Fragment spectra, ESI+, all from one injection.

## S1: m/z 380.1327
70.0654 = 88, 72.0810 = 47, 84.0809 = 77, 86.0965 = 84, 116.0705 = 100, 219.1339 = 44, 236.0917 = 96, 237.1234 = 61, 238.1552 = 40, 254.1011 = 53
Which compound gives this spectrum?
Tentative composition C18H22NO8+. This scan alone may not settle the call. Confidence 0.67. Elutes at 1.0 min.
Peak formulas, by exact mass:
  70.0654 = C4H8N+
  72.0810 = C4H10N+
  84.0809 = C5H10N+
  86.0965 = C5H12N+
  116.0705 = C5H10NO2+
  236.0917 = C12H14NO4+
  254.1011 = C12H16NO5+

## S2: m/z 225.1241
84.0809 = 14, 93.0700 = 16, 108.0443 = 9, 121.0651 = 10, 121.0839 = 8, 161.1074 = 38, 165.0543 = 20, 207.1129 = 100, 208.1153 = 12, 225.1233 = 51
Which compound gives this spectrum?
Tentative composition C11H17N2O3+. This scan alone may not settle the call. Confidence 0.84. Elutes at 1.0 min.
Peak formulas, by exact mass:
  84.0809 = C5H10N+
  93.0700 = C7H9+
  108.0443 = C6H6NO+
  121.0651 = C8H9O+
  161.1074 = C10H13N2+
  165.0543 = C9H9O3+
  207.1129 = C11H15N2O2+
  225.1233 = C11H17N2O3+ precursor

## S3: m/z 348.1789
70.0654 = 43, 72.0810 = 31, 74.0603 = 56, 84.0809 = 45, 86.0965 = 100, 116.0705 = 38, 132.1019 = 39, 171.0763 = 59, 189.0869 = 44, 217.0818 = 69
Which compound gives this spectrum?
Tentatively Thr-Asp-Ile, CCC(C)C(NC(=O)C(CC(=O)O)NC(=O)C(N)C(C)O)C(=O)O or a related isomer (C14H25N3O7, [M+H]+). Confidence 0.52. Elutes at 1.0 min.
Peak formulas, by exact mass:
  70.0654 = C4H8N+
  72.0810 = C4H10N+
  74.0603 = C3H8NO+
  84.0809 = C5H10N+
  86.0965 = C5H12N+
  116.0705 = C5H10NO2+
  132.1019 = C6H14NO2+
  171.0763 = C7H11N2O3+
  189.0869 = C7H13N2O4+
  217.0818 = C8H13N2O5+
Possible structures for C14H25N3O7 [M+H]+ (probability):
  Thr-Asp-Ile, CCC(C)C(NC(=O)C(CC(=O)O)NC(=O)C(N)C(C)O)C(=O)O: 0.29
  Thr-Asp-Leu, CC(C)CC(NC(=O)C(CC(=O)O)NC(=O)C(N)C(C)O)C(=O)O: 0.10
  none of these: 0.61

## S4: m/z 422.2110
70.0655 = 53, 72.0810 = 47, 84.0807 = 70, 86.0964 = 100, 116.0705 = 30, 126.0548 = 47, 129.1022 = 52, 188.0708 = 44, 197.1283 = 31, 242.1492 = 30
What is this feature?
Precursor loses C6H12O6 to 242.1492. Fragments with one fitting formula: 116.0705 C5H10NO2+, 86.0964 C5H12N+, 84.0807 C5H10N+, 72.0810 C4H10N+, 70.0655 C4H8N+. Possible markers: 86.0964 (leucine or isoleucine immonium), 84.0807 (lysine or pipecolate immonium), 70.0655 (proline immonium). Formula candidates: C21H32N3O4S+ (score 0.18, explains 100%). Elutes at 1.0 min.

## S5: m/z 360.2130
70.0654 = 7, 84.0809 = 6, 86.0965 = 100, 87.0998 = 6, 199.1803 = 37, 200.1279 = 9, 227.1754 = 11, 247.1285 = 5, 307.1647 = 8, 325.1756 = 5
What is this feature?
Tentatively Leu-Leu-Asp, CC(C)CC(N)C(=O)NC(CC(C)C)C(=O)NC(CC(=O)O)C(=O)O or a related isomer (C16H29N3O6, [M+H]+). Confidence 0.51. Elutes at 1.0 min.
Peak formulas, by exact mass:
  70.0654 = C4H8N+
  84.0809 = C5H10N+
  86.0965 = C5H12N+
  199.1803 = C11H23N2O+
  200.1279 = C10H18NO3+
  227.1754 = C12H23N2O2+
  247.1285 = C10H19N2O5+
  307.1647 = C16H23N2O4+
  325.1756 = C16H25N2O5+
Possible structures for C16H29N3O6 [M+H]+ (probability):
  Leu-Leu-Asp, CC(C)CC(N)C(=O)NC(CC(C)C)C(=O)NC(CC(=O)O)C(=O)O: 0.30
  Leu-Ile-Asp, CCC(C)C(NC(=O)C(N)CC(C)C)C(=O)NC(CC(=O)O)C(=O)O: 0.07
  Ile-Leu-Asp, CCC(C)C(N)C(=O)NC(CC(C)C)C(=O)NC(CC(=O)O)C(=O)O: 0.05
  Ile-Ile-Asp, CCC(C)C(N)C(=O)NC(C(=O)NC(CC(=O)O)C(=O)O)C(C)CC: 0.05
  none of these: 0.53

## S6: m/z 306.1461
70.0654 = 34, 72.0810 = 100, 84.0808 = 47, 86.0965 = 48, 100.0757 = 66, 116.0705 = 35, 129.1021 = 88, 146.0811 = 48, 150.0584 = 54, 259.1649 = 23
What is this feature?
Tentative composition C15H20N3O4+. Another ion of the same compound would help confirm this. Confidence 0.54. Elutes at 1.0 min.
Peak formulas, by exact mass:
  70.0654 = C4H8N+
  72.0810 = C4H10N+
  84.0808 = C5H10N+
  86.0965 = C5H12N+
  100.0757 = C5H10NO+
  116.0705 = C5H10NO2+
  129.1021 = C6H13N2O+
  146.0811 = C6H12NO3+

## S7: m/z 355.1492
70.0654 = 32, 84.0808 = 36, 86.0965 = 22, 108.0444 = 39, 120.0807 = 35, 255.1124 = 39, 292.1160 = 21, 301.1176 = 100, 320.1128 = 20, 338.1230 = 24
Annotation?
Ion C16H23N2O7+, likely [M+H]+ of C16H22N2O7; structure open. This scan alone may not settle the call. Confidence 0.73. Elutes at 1.1 min.
Peak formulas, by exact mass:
  70.0654 = C4H8N+
  84.0808 = C5H10N+
  86.0965 = C5H12N+
  108.0444 = C6H6NO+
  120.0807 = C8H10N+
  255.1124 = C15H15N2O2+
  301.1176 = C16H17N2O4+
  320.1128 = C16H18NO6+
  338.1230 = C16H20NO7+

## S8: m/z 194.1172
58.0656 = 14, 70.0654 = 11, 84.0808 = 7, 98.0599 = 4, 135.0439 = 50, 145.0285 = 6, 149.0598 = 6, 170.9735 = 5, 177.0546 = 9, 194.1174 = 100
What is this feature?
Ion C11H16NO2+, likely [M+H]+ of C11H15NO2; structure open. Confidence 0.89. Elutes at 1.1 min.
Peak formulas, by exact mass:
  58.0656 = C3H8N+
  70.0654 = C4H8N+
  84.0808 = C5H10N+
  98.0599 = C5H8NO+
  135.0439 = C8H7O2+
  149.0598 = C9H9O2+
  194.1174 = C11H16NO2+ precursor

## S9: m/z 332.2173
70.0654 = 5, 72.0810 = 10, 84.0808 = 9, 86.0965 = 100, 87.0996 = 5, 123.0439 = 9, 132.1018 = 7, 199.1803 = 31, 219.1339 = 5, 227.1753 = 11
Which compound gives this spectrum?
Ion C15H30N3O5+, likely [M+H]+ of C15H29N3O5; structure open. Likely class: Polypeptides. Confidence 0.95. Elutes at 1.1 min.
Peak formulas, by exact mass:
  70.0654 = C4H8N+
  72.0810 = C4H10N+
  84.0808 = C5H10N+
  86.0965 = C5H12N+
  123.0439 = C7H7O2+
  132.1018 = C6H14NO2+
  199.1803 = C11H23N2O+
  219.1339 = C9H19N2O4+
  227.1753 = C12H23N2O2+
Possible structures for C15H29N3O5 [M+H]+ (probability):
  Ile-Ile-Ser, CCC(C)C(N)C(=O)NC(C(=O)NC(CO)C(=O)O)C(C)CC: 0.09
  Ile-Leu-Ser, CCC(C)C(N)C(=O)NC(CC(C)C)C(=O)NC(CO)C(=O)O: 0.08
  Leu-Ile-Ser, CCC(C)C(NC(=O)C(N)CC(C)C)C(=O)NC(CO)C(=O)O: 0.07
  Leu-Leu-Ser, CC(C)CC(N)C(=O)NC(CC(C)C)C(=O)NC(CO)C(=O)O: 0.05
  none of these: 0.71

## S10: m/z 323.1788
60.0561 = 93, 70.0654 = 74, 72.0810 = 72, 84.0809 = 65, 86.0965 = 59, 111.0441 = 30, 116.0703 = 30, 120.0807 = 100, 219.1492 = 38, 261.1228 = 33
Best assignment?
Tentative composition C13H27N2O7+. Another ion of the same compound would help confirm this. Confidence 0.53. Elutes at 1.1 min.
Peak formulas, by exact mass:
  70.0654 = C4H8N+
  72.0810 = C4H10N+
  84.0809 = C5H10N+
  86.0965 = C5H12N+
  111.0441 = C6H7O2+
  116.0703 = C5H10NO2+
  120.0807 = C8H10N+

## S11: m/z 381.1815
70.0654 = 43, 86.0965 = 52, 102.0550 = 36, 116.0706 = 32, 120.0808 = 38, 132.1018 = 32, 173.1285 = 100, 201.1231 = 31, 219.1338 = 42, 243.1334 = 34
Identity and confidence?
Fragments with one fitting formula: 120.0808 C8H10N+, 116.0706 C5H10NO2+, 102.0550 C4H8NO2+, 86.0965 C5H12N+, 70.0654 C4H8N+. Possible markers: 120.0808 (phenylalanine immonium), 86.0965 (leucine or isoleucine immonium), 70.0654 (proline immonium). Formula candidates: C22H25N2O4+ (score 0.28, explains 92%). Elutes at 1.1 min.

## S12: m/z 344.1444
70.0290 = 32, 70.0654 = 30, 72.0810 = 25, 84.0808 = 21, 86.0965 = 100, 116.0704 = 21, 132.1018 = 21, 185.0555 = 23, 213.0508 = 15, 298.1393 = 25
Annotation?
Ion C14H22N3O7+, likely [M+H]+ of C14H21N3O7; structure open. This scan alone may not settle the call. Confidence 0.78. Elutes at 1.1 min.
Peak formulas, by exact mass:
  70.0290 = C3H4NO+
  70.0654 = C4H8N+
  72.0810 = C4H10N+
  84.0808 = C5H10N+
  86.0965 = C5H12N+
  116.0704 = C5H10NO2+
  132.1018 = C6H14NO2+
  185.0555 = C7H9N2O4+
  213.0508 = C8H9N2O5+
  298.1393 = C13H20N3O5+

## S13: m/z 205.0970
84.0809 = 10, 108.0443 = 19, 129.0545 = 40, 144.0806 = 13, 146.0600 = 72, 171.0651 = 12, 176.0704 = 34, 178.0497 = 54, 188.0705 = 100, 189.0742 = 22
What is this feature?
[M+H]+ of C11H12N2O2, probably Tryptophan, NC(Cc1c[nH]c2ccccc12)C(=O)O. Confidence 0.84. Elutes at 1.1 min.
Peak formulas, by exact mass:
  84.0809 = C5H10N+
  108.0443 = C6H6NO+
  144.0806 = C10H10N+
  146.0600 = C9H8NO+
  176.0704 = C10H10NO2+
  188.0705 = C11H10NO2+
Possible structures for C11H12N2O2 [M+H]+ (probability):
  Tryptophan, NC(Cc1c[nH]c2ccccc12)C(=O)O: 0.84
  none of these: 0.16

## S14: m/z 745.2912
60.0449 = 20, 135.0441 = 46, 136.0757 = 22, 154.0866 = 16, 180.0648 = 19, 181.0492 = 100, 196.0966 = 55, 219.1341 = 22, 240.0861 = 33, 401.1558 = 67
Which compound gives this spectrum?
Fragments with one fitting formula: 154.0866 C8H12NO2+, 60.0449 C2H6NO+. Elutes at 1.1 min.

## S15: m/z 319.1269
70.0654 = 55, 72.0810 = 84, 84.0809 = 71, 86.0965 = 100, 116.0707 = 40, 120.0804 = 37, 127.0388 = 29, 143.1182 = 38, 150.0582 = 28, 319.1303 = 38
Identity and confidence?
Formula candidates: C16H19N2O5+ (score 0.58, explains 82%). Top candidate: [M+H]+ of C16H18N2O5. Under C16H19N2O5+: fragments: 127.0388 C6H7O3+, 120.0804 C8H10N+, 116.0707 C5H10NO2+, 86.0965 C5H12N+, 84.0809 C5H10N+, 72.0810 C4H10N+, 70.0654 C4H8N+. Elutes at 1.1 min.

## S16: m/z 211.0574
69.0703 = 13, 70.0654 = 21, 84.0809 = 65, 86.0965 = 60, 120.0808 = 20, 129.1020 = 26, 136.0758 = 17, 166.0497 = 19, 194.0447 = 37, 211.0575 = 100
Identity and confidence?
Fragments with one fitting formula: 69.0703 C5H9+. Elutes at 1.1 min.

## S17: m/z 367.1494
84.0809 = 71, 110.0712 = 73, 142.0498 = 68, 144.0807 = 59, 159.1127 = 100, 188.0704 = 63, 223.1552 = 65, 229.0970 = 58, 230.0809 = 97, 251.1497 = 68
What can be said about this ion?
Fragments with one fitting formula: 144.0807 C10H10N+, 142.0498 C6H8NO3+, 110.0712 C5H8N3+, 84.0809 C5H10N+. Possible markers: 110.0712 (histidine immonium), 84.0809 (lysine or pipecolate immonium). Elutes at 1.1 min.

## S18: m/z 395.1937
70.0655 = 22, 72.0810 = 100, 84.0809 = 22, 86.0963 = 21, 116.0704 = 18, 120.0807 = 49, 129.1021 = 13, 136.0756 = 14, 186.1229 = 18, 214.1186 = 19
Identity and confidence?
Tentatively Val-Asn-Tyr, CC(C)C(N)C(=O)NC(CC(N)=O)C(=O)NC(Cc1ccc(O)cc1)C(=O)O or a related isomer (C18H26N4O6, [M+H]+). Confidence 0.51. Elutes at 1.1 min.
Peak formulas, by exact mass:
  70.0655 = C4H8N+
  72.0810 = C4H10N+
  84.0809 = C5H10N+
  86.0963 = C5H12N+
  116.0704 = C5H10NO2+
  120.0807 = C8H10N+
  129.1021 = C6H13N2O+
  136.0756 = C8H10NO+
  186.1229 = C8H16N3O2+
  214.1186 = C9H16N3O3+
Possible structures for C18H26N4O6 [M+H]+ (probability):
  Val-Asn-Tyr, CC(C)C(N)C(=O)NC(CC(N)=O)C(=O)NC(Cc1ccc(O)cc1)C(=O)O: 0.32
  none of these: 0.68

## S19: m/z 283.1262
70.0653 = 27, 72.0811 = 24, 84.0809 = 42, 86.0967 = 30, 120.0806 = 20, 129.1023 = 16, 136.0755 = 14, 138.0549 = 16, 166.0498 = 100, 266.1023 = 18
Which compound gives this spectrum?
[M+Na]+ of C11H20N2O5; probably gamma-Glutamylleucine, CC(C)CC(NC(=O)CCC(N)C(=O)O)C(=O)O or a near isomer. Likely class: Carboxylic acids and derivatives. Another ion of the same compound would help confirm this. Confidence 0.71. Elutes at 1.1 min.
Peak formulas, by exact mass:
  70.0653 = C4H8N+
  72.0811 = C4H10N+
  84.0809 = C5H10N+
  86.0967 = C5H12N+
  120.0806 = C8H10N+
  129.1023 = C6H13N2O+
  136.0755 = C8H10NO+
  138.0549 = C7H8NO2+
  166.0498 = C8H8NO3+

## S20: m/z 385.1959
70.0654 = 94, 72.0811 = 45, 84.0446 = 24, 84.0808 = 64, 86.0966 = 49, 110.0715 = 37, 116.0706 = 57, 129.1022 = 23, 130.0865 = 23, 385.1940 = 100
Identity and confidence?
Tentative composition C16H30N2NaO7+. Another ion of the same compound would help confirm this. Confidence 0.52. Elutes at 1.1 min.
Peak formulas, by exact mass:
  70.0654 = C4H8N+
  72.0811 = C4H10N+
  84.0446 = C4H6NO+
  84.0808 = C5H10N+
  86.0966 = C5H12N+
  116.0706 = C5H10NO2+
  129.1022 = C6H13N2O+
  130.0865 = C6H12NO2+
  385.1940 = C16H30N2NaO7+ precursor

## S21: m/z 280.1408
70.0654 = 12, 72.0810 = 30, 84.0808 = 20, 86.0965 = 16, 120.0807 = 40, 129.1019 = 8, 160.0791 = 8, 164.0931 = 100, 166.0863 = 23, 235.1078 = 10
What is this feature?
Tentative composition C12H18N5O3+. Confidence 0.61. Elutes at 1.1 min.
Peak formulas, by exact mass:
  70.0654 = C4H8N+
  72.0810 = C4H10N+
  84.0808 = C5H10N+
  86.0965 = C5H12N+
  120.0807 = C8H10N+
  129.1019 = C6H13N2O+
  164.0931 = C7H10N5+
  166.0863 = C9H12NO2+
Possible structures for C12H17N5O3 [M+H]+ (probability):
  CN(C)c1ncnc2c1ncn2C1CC(O)C(CO)O1: 0.08
  N6-Ethyl-deoxyadenosine, CCNc1ncnc2c1ncn2C1CC(O)C(CO)O1: 0.04
  none of these: 0.88

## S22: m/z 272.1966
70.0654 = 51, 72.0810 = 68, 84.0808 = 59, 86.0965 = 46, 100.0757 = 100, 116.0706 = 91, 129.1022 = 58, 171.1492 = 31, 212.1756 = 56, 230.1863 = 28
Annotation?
Tentatively N-[4-[3-acetamidopropyl(acetyl)amino]butyl]acetamide, CC(=O)NCCCCN(CCCNC(C)=O)C(C)=O (C13H25N3O3, [M+H]+). Likely class: Carboxylic acids and derivatives. Confidence 0.52. Elutes at 1.1 min.
Peak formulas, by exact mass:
  70.0654 = C4H8N+
  72.0810 = C4H10N+
  84.0808 = C5H10N+
  86.0965 = C5H12N+
  100.0757 = C5H10NO+
  116.0706 = C5H10NO2+
  129.1022 = C6H13N2O+
  171.1492 = C9H19N2O+
  212.1756 = C11H22N3O+
  230.1863 = C11H24N3O2+
Possible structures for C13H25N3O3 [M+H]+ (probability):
  N-[4-[3-acetamidopropyl(acetyl)amino]butyl]acetamide, CC(=O)NCCCCN(CCCNC(C)=O)C(C)=O: 0.52
  none of these: 0.48

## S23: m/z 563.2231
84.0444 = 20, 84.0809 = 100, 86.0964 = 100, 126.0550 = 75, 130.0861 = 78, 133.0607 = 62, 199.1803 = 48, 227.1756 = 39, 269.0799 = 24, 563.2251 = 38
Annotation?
Tentative composition C27H35N2O11+. This scan alone may not settle the call. Confidence 0.71. Elutes at 1.2 min.
Peak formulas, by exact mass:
  84.0444 = C4H6NO+
  84.0809 = C5H10N+
  86.0964 = C5H12N+
  126.0550 = C6H8NO2+
  130.0861 = C6H12NO2+
  133.0607 = C4H9N2O3+
  199.1803 = C11H23N2O+
  227.1756 = C12H23N2O2+
  269.0799 = C16H13O4+
  563.2251 = C27H35N2O11+ precursor

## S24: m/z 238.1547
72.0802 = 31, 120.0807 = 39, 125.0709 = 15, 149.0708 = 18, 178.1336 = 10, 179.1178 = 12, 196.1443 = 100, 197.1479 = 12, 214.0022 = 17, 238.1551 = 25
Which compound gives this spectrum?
Ion C12H20N3O2+, likely [M+H]+ of C12H19N3O2; structure open. Confidence 0.78. Elutes at 1.2 min.
Peak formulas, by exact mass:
  72.0802 = C4H10N+
  120.0807 = C8H10N+
  125.0709 = C6H9N2O+
  149.0708 = C8H9N2O+
  178.1336 = C10H16N3+
  179.1178 = C10H15N2O+
  196.1443 = C10H18N3O+
  238.1551 = C12H20N3O2+ precursor

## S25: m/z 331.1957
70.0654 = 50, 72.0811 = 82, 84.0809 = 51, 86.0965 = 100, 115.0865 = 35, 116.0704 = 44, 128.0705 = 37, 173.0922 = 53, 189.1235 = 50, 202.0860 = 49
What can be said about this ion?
Fragments with one fitting formula: 116.0704 C5H10NO2+, 115.0865 C5H11N2O+, 86.0965 C5H12N+, 84.0809 C5H10N+, 72.0811 C4H10N+, 70.0654 C4H8N+. Possible markers: 86.0965 (leucine or isoleucine immonium), 84.0809 (lysine or pipecolate immonium), 70.0654 (proline immonium). Elutes at 1.2 min.

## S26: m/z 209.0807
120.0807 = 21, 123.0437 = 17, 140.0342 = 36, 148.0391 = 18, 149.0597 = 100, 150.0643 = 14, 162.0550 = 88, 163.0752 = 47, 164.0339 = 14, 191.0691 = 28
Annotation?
Precursor loses CH2O2 to 163.0752, C2H4O2 to 149.0597. Fragments with one fitting formula: 140.0342 C6H6NO3+. Elutes at 1.2 min.

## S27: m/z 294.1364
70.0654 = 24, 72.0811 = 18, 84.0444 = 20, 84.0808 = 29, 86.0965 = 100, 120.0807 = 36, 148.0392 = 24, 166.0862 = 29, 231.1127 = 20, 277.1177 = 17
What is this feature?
Formula candidates: C12H24NO5S+ (score 0.52, explains 82%). Top candidate: [M+H]+ of C12H23NO5S. Under C12H24NO5S+: peaks explained: 166.0862 C9H12NO2+, 148.0392 C8H6NO2+, 120.0807 C8H10N+, 86.0965 C5H12N+, 84.0808 C5H10N+, 84.0444 C4H6NO+, 72.0811 C4H10N+, 70.0654 C4H8N+. Elutes at 1.2 min.

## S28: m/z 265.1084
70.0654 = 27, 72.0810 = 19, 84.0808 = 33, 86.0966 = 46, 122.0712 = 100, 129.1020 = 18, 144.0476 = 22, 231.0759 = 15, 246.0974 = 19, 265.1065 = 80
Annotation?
Fragments with one fitting formula: 86.0966 C5H12N+, 84.0808 C5H10N+, 72.0810 C4H10N+, 70.0654 C4H8N+. Possible markers: 86.0966 (leucine or isoleucine immonium), 84.0808 (lysine or pipecolate immonium), 70.0654 (proline immonium). Formula candidates: C15H13N4O+ (score 0.72, explains 73%). Top candidate: [M+H]+ of C15H12N4O. Elutes at 1.2 min.

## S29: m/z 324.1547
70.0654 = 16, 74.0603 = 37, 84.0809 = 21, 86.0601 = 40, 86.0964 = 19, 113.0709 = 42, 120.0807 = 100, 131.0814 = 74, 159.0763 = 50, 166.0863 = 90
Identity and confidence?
Tentatively Gly-Thr-Phe, CC(O)C(NC(=O)CN)C(=O)NC(Cc1ccccc1)C(=O)O or a related isomer (C15H21N3O5, [M+H]+). Confidence 0.62. Elutes at 1.2 min.
Peak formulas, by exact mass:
  70.0654 = C4H8N+
  74.0603 = C3H8NO+
  84.0809 = C5H10N+
  86.0601 = C4H8NO+
  86.0964 = C5H12N+
  113.0709 = C5H9N2O+
  120.0807 = C8H10N+
  131.0814 = C5H11N2O2+
  159.0763 = C6H11N2O3+
  166.0863 = C9H12NO2+
Possible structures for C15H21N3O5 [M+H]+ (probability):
  Gly-Thr-Phe, CC(O)C(NC(=O)CN)C(=O)NC(Cc1ccccc1)C(=O)O: 0.62
  Thr-Gly-Phe, CC(O)C(N)C(=O)NCC(=O)NC(Cc1ccccc1)C(=O)O: 0.05
  none of these: 0.33

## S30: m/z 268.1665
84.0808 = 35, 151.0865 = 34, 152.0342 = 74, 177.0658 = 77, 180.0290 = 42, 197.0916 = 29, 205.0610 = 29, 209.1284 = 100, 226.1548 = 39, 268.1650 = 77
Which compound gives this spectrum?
Tentative composition C13H22N3O3+. Confidence 0.82. Elutes at 1.2 min.
Peak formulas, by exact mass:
  84.0808 = C5H10N+
  151.0865 = C8H11N2O+
  152.0342 = C7H6NO3+
  197.0916 = C9H13N2O3+
  209.1284 = C11H17N2O2+
  226.1548 = C11H20N3O2+
  268.1650 = C13H22N3O3+ precursor

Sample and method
Sample origin: Mus musculus
Acquired on: Q Exactive
Study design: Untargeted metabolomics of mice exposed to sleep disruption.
Preparation in this study: C18 reversed-phase UHPLC with Thermo Q Exactive, positive polarity LC-MS/MS.
Sample metadata: treatment: sleep disruption (group not specified); strain: C57BL/6N; method: C18 reversed-phase UHPLC, positive mode, Q Exactive
Data set: ONR MouseStudy
Accession: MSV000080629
